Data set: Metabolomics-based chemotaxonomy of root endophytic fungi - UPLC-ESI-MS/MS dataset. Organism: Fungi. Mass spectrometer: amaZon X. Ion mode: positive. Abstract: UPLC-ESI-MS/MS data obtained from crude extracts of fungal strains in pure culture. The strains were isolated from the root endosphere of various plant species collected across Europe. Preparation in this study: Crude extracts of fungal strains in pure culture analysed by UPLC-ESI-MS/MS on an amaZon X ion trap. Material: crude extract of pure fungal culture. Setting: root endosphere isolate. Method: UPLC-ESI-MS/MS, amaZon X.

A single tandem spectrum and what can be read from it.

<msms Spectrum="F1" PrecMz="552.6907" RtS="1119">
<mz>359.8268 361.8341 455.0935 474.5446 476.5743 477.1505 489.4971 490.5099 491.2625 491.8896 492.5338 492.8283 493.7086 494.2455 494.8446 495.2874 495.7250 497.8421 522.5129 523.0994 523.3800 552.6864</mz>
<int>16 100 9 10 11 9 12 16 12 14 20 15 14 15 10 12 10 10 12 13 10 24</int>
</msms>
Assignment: Likely inorganic or metal-containing ion. Confidence 0.65.
